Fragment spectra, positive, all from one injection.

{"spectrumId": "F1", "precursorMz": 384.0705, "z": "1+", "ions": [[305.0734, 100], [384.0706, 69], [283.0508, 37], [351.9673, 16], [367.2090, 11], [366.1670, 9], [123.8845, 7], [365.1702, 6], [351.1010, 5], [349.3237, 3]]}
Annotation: Unassigned. Elutes at 3.0 min.

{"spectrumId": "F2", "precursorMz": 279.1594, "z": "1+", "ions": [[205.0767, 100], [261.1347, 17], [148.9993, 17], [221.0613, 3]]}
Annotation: The ion is C16H23O4+. This scan alone may not settle the call. Much of the strong signal is not assigned to this ion. Elutes at 3.2 min.

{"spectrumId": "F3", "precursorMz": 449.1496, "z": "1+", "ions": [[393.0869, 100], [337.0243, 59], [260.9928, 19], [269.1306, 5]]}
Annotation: Formula candidates: C19H31O8P2+, score 0.20. Neutral losses: C4H8 to 393.0869. Elutes at 3.3 min.

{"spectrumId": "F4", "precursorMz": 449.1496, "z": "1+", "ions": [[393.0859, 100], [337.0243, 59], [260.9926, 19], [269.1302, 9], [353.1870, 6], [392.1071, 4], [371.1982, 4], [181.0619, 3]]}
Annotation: Formula candidates: C19H31O8P2+, score 0.22; C24H27NaO5P+, score 0.11. Elutes at 3.5 min.

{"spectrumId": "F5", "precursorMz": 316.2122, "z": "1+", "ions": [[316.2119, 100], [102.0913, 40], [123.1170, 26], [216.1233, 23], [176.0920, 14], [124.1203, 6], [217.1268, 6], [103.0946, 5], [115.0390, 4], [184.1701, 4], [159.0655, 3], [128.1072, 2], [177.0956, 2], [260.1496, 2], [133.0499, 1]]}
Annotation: Main product ions: 123.1170 C9H15+, 102.0913 C5H12NO+. Tentatively COC(=O)CCC(=O)OCCN1C(C)(C)CC(O)CC1(C)C (C16H29NO5, [M+H]+). Elutes at 3.0 min.
Ranked candidates for C16H29NO5 [M+H]+: COC(=O)CCC(=O)OCCN1C(C)(C)CC(O)CC1(C)C (60%); C=C(CC(=O)OC)OOCCN1C(C)(C)CC(O)CC1(C)C (7%); COC(=O)CCC(=O)OCCN1C(C)(C)CCC(O)C1(C)C (5%); something else (28%)

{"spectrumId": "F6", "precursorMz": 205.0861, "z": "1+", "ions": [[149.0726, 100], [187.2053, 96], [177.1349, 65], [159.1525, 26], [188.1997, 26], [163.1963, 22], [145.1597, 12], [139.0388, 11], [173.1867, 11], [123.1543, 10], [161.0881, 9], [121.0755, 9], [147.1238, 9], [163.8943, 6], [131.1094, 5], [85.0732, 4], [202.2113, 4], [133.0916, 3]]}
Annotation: Ion formula probably C12H13O3+. This scan alone may not settle the call. Much of the strong signal is not assigned to this ion. Elutes at 3.4 min.

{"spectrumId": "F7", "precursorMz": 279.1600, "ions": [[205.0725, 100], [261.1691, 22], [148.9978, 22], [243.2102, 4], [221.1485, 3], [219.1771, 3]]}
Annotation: Ion formula probably C16H23O4+. This scan alone may not settle the call. Much of the strong signal is not assigned to this ion. Elutes at 3.0 min.

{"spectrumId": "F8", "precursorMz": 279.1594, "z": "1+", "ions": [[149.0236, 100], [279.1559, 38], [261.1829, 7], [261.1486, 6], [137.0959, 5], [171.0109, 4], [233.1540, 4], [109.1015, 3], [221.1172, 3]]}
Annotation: C16H23O4+; most likely C16H22O4 as [M+H]+. No structure assigned. Elutes at 3.2 min.
Ranked candidates for C16H22O4 [M+H]+: Dibutyl phthalate, CCCCOC(=O)c1ccccc1C(=O)OCCCC (30%); Diisobutyl phthalate, CC(C)COC(=O)c1ccccc1C(=O)OCC(C)C (7%); MEHP, CCCCC(CC)COC(=O)c1ccccc1C(=O)O (5%); something else (58%)

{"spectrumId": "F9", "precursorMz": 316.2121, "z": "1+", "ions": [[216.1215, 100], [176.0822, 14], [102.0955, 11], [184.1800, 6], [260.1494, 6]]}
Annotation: The ion is C16H30NO5+. This scan alone may not settle the call. Elutes at 3.2 min.

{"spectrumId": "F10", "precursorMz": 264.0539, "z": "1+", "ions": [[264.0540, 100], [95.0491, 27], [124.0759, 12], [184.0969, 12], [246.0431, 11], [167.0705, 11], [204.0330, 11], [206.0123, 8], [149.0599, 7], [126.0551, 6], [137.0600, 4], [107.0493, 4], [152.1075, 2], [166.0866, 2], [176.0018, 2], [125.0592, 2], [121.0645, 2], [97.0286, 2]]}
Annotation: Ion formula probably C9H14NO6S+. This scan alone may not settle the call. Elutes at 3.0 min.

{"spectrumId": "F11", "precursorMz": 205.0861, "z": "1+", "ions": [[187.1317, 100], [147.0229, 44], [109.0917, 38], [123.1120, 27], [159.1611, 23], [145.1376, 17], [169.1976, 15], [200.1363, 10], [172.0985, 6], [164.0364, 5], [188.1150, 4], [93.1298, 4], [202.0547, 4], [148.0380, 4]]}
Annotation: Ion formula probably C12H13O3+. This scan alone may not settle the call. Much of the strong signal is not assigned to this ion. Elutes at 3.3 min.

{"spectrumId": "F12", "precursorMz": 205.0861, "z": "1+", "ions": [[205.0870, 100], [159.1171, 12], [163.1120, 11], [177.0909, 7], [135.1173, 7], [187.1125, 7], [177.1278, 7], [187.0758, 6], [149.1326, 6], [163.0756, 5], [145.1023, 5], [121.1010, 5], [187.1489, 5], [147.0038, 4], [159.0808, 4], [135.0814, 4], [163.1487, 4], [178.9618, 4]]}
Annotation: Ion formula probably C12H13O3+. This scan alone may not settle the call. Elutes at 3.4 min.

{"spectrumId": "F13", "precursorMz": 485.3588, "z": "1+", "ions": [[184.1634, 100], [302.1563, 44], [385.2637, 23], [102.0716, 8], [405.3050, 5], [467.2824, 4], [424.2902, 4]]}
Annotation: The ion is C26H49N2O6+. This scan alone may not settle the call. Much of the strong signal is not assigned to this ion. Elutes at 3.2 min.

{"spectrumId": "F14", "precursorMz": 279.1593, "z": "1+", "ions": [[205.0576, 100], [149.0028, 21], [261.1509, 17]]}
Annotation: The ion is C16H23O4+. This scan alone may not settle the call. Much of the strong signal is not assigned to this ion. Elutes at 3.5 min.

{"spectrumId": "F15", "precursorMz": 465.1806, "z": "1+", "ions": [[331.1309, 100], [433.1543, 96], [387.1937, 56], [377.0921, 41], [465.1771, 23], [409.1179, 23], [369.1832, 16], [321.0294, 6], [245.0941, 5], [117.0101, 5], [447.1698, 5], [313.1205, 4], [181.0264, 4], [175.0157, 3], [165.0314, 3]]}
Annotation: Formula candidates: C20H35O8P2+, score 0.79. If right, neutral C20H34O8P2, [M+H]+. Neutral losses: CH4O to 433.1543, C4H8 to 409.1179. Elutes at 3.6 min.

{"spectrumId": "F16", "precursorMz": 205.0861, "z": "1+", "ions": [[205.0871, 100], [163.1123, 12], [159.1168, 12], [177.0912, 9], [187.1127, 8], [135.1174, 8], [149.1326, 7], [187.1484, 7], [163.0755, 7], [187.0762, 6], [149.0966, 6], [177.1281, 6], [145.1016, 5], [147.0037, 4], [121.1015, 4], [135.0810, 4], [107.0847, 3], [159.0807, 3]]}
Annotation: Ion formula probably C12H13O3+. Elutes at 3.6 min.

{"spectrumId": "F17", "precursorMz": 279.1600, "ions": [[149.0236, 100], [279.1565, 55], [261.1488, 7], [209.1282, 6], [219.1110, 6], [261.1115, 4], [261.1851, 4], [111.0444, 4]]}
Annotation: C16H23O4+; most likely C16H22O4 as [M+H]+. No structure assigned. Class: Benzene and substituted derivatives. Elutes at 3.0 min.
Ranked candidates for C16H22O4 [M+H]+: Dibutyl phthalate, CCCCOC(=O)c1ccccc1C(=O)OCCCC (30%); Diisobutyl phthalate, CC(C)COC(=O)c1ccccc1C(=O)OCC(C)C (7%); MEHP, CCCCC(CC)COC(=O)c1ccccc1C(=O)O (5%); something else (58%)

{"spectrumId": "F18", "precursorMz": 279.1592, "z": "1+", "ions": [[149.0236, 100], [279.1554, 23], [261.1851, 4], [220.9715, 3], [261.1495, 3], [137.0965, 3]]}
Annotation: [M+H]+ of C16H22O4; a weak lead is Dibutyl phthalate, CCCCOC(=O)c1ccccc1C(=O)OCCCC or something close to it. Class: Benzene and substituted derivatives. Elutes at 3.3 min.
Ranked candidates for C16H22O4 [M+H]+: Dibutyl phthalate, CCCCOC(=O)c1ccccc1C(=O)OCCCC (50%); Diisobutyl phthalate, CC(C)COC(=O)c1ccccc1C(=O)OCC(C)C (7%); MEHP, CCCCC(CC)COC(=O)c1ccccc1C(=O)O (5%); something else (38%)

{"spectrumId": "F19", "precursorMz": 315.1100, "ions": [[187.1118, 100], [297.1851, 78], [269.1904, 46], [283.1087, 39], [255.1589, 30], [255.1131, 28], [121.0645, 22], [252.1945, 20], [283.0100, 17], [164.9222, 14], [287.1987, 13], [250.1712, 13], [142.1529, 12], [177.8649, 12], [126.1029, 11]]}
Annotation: By mass alone: 121.0645 C8H9O+. Elutes at 3.0 min.

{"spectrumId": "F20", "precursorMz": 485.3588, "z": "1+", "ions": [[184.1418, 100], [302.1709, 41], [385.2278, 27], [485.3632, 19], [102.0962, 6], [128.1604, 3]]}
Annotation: The ion is C26H49N2O6+. This scan alone may not settle the call. Much of the strong signal is not assigned to this ion. Elutes at 3.4 min.

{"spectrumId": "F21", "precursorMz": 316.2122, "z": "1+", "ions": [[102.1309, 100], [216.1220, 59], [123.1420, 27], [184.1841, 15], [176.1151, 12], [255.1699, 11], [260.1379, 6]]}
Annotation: The ion is C16H30NO5+. This scan alone may not settle the call. Much of the strong signal is not assigned to this ion. Elutes at 3.0 min.

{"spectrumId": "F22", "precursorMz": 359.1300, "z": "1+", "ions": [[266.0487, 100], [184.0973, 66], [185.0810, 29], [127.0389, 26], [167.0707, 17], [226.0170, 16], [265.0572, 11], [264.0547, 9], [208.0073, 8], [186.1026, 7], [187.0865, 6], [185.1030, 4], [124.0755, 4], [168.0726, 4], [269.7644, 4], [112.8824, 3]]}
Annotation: Ion formula probably C12H25N2O8S+. What was isolated is the M+2 isotope of that ion. Elutes at 2.9 min.

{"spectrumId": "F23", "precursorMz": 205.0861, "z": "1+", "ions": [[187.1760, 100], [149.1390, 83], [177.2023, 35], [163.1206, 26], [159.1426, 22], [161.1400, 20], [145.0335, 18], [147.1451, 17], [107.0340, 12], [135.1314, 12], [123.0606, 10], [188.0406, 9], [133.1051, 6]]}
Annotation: Ion formula probably C12H13O3+. This scan alone may not settle the call. Much of the strong signal is not assigned to this ion. Elutes at 3.6 min.

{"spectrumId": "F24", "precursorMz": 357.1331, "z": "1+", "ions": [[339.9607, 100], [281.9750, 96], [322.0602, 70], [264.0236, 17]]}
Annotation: The ion is C12H25N2O8S+. This scan alone may not settle the call. Much of the strong signal is not assigned to this ion. Elutes at 2.9 min.

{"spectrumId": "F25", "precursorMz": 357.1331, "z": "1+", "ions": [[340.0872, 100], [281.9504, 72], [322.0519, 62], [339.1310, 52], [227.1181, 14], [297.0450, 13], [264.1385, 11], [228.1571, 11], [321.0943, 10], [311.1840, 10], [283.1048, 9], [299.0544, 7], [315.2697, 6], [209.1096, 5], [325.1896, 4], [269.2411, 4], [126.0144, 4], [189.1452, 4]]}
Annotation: The ion is C12H25N2O8S+. This scan alone may not settle the call. Much of the strong signal is not assigned to this ion. Elutes at 3.4 min.

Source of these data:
MS platform: LTQ Velos ETD
Run type: pooled QC
Method: LC-MS/MS lipidomics, positive mode
Dataset: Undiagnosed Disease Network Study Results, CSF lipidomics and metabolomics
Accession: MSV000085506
